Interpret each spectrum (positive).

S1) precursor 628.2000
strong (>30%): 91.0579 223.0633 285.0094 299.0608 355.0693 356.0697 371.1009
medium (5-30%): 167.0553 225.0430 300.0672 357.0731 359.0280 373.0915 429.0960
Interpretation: Reads as siloxane background ion. Observed at 5.0 min.

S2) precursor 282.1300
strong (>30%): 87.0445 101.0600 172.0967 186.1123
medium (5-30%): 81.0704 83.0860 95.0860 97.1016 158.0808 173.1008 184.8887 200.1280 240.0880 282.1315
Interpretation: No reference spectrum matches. Formula: undetermined. By mass alone: 172.0967 C8H14NO3+, 158.0808 C7H12NO3+, 101.0600 C5H9O2+, 97.1016 C7H13+, 95.0860 C7H11+, 87.0445 C4H7O2+, 83.0860 C6H11+, 81.0704 C6H9+. Observed at 5.1 min.

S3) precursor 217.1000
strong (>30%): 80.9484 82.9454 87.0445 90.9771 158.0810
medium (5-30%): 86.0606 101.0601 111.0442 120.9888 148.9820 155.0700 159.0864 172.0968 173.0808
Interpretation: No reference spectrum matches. Formula: undetermined. By mass alone: 111.0442 C6H7O2+, 101.0601 C5H9O2+, 87.0445 C4H7O2+, 86.0606 C4H8NO+. Observed at 5.1 min.

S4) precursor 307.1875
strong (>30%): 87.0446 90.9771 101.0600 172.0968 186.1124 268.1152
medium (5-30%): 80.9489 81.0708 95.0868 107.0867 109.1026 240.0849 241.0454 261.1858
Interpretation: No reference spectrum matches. Formula: undetermined. By mass alone: 172.0968 C8H14NO3+, 101.0600 C5H9O2+, 87.0446 C4H7O2+. Observed at 5.1 min.

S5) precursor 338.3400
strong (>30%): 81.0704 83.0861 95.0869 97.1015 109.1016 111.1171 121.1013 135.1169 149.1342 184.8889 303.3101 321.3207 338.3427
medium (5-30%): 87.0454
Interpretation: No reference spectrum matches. Formula: undetermined. By mass alone: 135.1169 C10H15+, 121.1013 C9H13+, 111.1171 C8H15+, 109.1016 C8H13+, 97.1015 C7H13+, 83.0861 C6H11+, 81.0704 C6H9+. Observed at 5.2 min.

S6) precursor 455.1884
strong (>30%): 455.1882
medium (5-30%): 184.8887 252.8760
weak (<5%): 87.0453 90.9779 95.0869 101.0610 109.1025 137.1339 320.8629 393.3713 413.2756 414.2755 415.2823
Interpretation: Best ion formula, uncertain: C20H32NaO10+. This ion alone may not settle the call. Observed at 5.2 min.

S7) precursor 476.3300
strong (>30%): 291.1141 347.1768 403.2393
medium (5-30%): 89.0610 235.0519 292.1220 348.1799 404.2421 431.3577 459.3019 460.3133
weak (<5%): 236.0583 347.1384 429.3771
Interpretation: Tentatively bis(2,4-ditert-butylphenyl) hydrogen phosphite, CC(C)(C)c1ccc(OP(O)Oc2ccc(C(C)(C)C)cc2C(C)(C)C)c(C(C)(C)C)c1 (C28H43O3P, [M+NH4]+). Likely class: Benzene and substituted derivatives. Observed at 5.2 min.
Possible structures for C28H43O3P [M+NH4]+ (probability): bis(2,4-ditert-butylphenyl) hydrogen phosphite, CC(C)(C)c1ccc(OP(O)Oc2ccc(C(C)(C)C)cc2C(C)(C)C)c(C(C)(C)C)c1 58%; other 42%
Peaks: 235.0519 C12H12O3P+; 291.1141 C16H20O3P+; 347.1768 C20H28O3P+; 403.2393 C24H36O3P+ loss of C4H11N; 459.3019 C28H44O3P+ loss of NH3

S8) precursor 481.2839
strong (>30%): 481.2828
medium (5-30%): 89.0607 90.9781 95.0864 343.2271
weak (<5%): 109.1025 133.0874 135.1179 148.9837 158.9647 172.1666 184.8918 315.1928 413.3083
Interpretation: Best ion formula, uncertain: C28H43NaO3P+. This ion alone may not settle the call. Observed at 5.2 min.

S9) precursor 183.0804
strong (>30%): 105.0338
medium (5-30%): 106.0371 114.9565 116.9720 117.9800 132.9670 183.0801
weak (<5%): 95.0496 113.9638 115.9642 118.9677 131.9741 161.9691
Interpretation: Likely Benzophenone, O=C(c1ccccc1)c1ccccc1 or a close isomer (C13H10O, [M+H]+). Observed at 5.3 min.
Possible structures for C13H10O [M+H]+ (probability): Benzophenone, O=C(c1ccccc1)c1ccccc1 39%; other 61%
Peaks: 95.0496 C6H7O+ loss of C7H4; 105.0338 C7H5O+ loss of C6H6; 183.0801 C13H11O+ (precursor)

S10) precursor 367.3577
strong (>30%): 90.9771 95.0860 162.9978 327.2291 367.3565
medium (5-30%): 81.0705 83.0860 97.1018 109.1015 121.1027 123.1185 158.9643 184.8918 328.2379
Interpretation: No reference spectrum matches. Formula: undetermined. By mass alone: 109.1015 C8H13+, 97.1018 C7H13+, 95.0860 C7H11+, 83.0860 C6H11+. Observed at 5.3 min.

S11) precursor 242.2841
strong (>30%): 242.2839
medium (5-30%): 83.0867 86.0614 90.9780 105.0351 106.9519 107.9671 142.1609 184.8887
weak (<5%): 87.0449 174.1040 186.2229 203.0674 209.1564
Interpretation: Best ion formula, uncertain: C16H36N+. This scan alone may not settle the call. Observed at 5.3 min.

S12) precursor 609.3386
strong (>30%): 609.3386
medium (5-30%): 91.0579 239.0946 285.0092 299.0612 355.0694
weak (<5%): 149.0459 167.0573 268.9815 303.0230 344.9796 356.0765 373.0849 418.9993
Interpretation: Reads as siloxane background ion. Observed at 5.4 min.

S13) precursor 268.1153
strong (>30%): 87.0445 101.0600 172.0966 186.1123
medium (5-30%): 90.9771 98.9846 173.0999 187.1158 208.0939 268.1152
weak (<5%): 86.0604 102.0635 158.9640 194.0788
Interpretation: Likely formula C11H19NO5 ([M+Na]+, ion C11H19NNaO5+). Likely class: Carboxylic acids and derivatives. This ion alone may not settle the call. Observed at 5.4 min.
Peaks: 87.0445 C4H7O2+; 101.0600 C5H9O2+; 172.0966 C8H14NO3+ loss of C3H5NaO2; 186.1123 C9H16NO3+ loss of C2H3NaO2; 194.0788 C8H13NNaO3+ loss of C3H6O2; 208.0939 C9H15NNaO3+ loss of C2H4O2; 268.1152 C11H19NNaO5+ (precursor)

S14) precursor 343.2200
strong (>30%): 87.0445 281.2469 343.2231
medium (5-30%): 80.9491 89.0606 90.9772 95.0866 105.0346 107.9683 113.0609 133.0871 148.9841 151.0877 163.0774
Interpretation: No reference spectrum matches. Formula: undetermined. By mass alone: 87.0445 C4H7O2+. Observed at 5.4 min.

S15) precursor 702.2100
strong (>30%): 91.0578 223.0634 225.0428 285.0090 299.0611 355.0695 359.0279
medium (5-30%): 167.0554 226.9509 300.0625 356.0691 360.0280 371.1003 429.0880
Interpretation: Reads as siloxane background ion. Observed at 5.4 min.

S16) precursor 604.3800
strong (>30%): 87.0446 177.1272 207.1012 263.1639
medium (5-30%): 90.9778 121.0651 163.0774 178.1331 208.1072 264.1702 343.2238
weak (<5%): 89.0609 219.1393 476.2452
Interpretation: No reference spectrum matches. Formula candidates: C32H55NNaO8+ (score 0.21, explains 76%). By mass alone: 121.0651 C8H9O+, 87.0446 C4H7O2+. Observed at 5.4 min.

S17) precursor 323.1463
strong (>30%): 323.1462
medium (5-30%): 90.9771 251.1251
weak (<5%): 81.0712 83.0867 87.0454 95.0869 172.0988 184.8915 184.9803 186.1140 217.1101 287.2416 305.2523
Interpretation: Best ion formula, uncertain: C15H24NaO6+. Observed at 5.4 min.

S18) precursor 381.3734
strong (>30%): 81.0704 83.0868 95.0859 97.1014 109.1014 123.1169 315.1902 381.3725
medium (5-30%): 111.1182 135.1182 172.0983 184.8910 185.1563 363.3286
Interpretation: Best ion formula, uncertain: C25H49O2+. Observed at 5.5 min.
Possible structures for C25H48O2 [M+H]+ (probability): pentacosane-2,4-dione, CCCCCCCCCCCCCCCCCCCCCC(=O)CC(C)=O 16%; CCCCCCCCCCCCCCCCCCC(=O)CC(=O)CCCC (in silico) 5%; other 79%
Peaks: 81.0704 C6H9+; 95.0859 C7H11+; 97.1014 C7H13+; 109.1014 C8H13+; 123.1169 C9H15+; 381.3725 C25H49O2+ (precursor)

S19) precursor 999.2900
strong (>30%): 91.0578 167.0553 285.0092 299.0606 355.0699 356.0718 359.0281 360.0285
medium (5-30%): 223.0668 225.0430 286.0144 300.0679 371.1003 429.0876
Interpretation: Reads as siloxane background ion. Observed at 5.5 min.

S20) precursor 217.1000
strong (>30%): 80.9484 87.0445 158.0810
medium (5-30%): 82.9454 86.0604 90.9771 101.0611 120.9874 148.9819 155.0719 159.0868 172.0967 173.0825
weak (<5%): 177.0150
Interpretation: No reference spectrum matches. Formula: undetermined. By mass alone: 87.0445 C4H7O2+, 86.0604 C4H8NO+. Observed at 5.6 min.

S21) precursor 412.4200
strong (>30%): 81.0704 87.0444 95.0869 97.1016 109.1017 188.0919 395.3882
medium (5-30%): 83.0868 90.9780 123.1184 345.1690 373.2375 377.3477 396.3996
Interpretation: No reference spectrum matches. Formula: undetermined. By mass alone: 109.1017 C8H13+, 97.1016 C7H13+, 87.0444 C4H7O2+, 81.0704 C6H9+. Observed at 5.6 min.

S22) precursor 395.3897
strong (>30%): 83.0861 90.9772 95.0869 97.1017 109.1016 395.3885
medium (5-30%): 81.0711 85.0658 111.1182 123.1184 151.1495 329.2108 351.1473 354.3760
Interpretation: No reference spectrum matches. Formula: undetermined. By mass alone: 109.1016 C8H13+, 97.1017 C7H13+. Observed at 5.7 min.

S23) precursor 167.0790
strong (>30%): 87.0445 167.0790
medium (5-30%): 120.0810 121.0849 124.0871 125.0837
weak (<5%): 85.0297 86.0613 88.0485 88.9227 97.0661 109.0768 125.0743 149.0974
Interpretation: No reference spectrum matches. Formula: undetermined. By mass alone: 87.0445 C4H7O2+. Observed at 5.7 min.

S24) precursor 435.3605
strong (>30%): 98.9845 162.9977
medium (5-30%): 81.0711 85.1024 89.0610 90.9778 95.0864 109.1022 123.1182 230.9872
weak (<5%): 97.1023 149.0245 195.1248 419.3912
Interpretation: [M+H]+ of C24H51O4P; a weak lead is Tris(2-ethylhexyl)phosphate, CCCCC(CC)COP(=O)(OCC(CC)CCCC)OCC(CC)CCCC or something close to it. Likely class: Organic phosphoric acids and derivatives. Observed at 5.7 min.
Possible structures for C24H51O4P [M+H]+ (probability): Tris(2-ethylhexyl)phosphate, CCCCC(CC)COP(=O)(OCC(CC)CCCC)OCC(CC)CCCC 39%; other 61%
Peaks: 95.0864 C7H11+; 98.9845 H4O4P+

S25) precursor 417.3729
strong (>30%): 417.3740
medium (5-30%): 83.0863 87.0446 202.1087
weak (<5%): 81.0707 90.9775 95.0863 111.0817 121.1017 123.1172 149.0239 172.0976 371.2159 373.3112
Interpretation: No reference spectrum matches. Formula: undetermined. By mass alone: 123.1172 C9H15+, 121.1017 C9H13+, 87.0446 C4H7O2+. Observed at 5.8 min.

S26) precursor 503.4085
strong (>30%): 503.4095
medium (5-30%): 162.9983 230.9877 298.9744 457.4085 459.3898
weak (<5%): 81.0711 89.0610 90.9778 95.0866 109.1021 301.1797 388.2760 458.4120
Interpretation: Best ion formula, uncertain: C32H55O4+. This scan alone may not settle the call. Observed at 5.8 min.

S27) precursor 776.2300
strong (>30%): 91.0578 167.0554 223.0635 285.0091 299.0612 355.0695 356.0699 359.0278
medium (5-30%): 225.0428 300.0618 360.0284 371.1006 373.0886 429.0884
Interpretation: Reads as siloxane background ion. Observed at 5.8 min.

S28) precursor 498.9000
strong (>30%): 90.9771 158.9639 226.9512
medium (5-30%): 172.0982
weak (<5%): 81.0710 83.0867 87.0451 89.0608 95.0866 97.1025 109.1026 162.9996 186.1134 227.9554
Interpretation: Probably not a sample metabolite as such: salt cluster ion, C7H3O10F6Na6+. Observed at 5.9 min.

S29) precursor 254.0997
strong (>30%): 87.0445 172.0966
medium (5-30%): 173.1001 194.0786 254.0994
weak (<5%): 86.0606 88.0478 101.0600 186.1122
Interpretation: Tentatively 2-[acetyl(2-acetyloxyethyl)amino]ethyl acetate, CC(=O)OCCN(CCOC(C)=O)C(C)=O (C10H17NO5, [M+Na]+). Likely class: Carboxylic acids and derivatives. Observed at 5.9 min.
Possible structures for C10H17NO5 [M+Na]+ (probability): 2-[acetyl(2-acetyloxyethyl)amino]ethyl acetate, CC(=O)OCCN(CCOC(C)=O)C(C)=O 65%; other 35%
Peaks: 87.0445 C4H7O2+; 172.0966 C8H14NO3+ loss of C2H3NaO2; 186.1122 C9H16NO3+ loss of CHNaO2; 194.0786 C8H13NNaO3+ loss of C2H4O2; 254.0994 C10H17NNaO5+ (precursor)

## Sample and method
Instrument: Q-Exactive
Study design: Non-targeted LC-MS/MS profiling of methanol extracts from two Rothia isolates, with an agar blank, to look at their metabolites including valinomycin. The design compares two isolates.
Preparation in this study: Methanol extracts of Rothia isolates analysed by non-targeted LC-MS/MS on a Q-Exactive.
Run type: medium control
Extract: methanol
Project: Rothia Isolates
Repository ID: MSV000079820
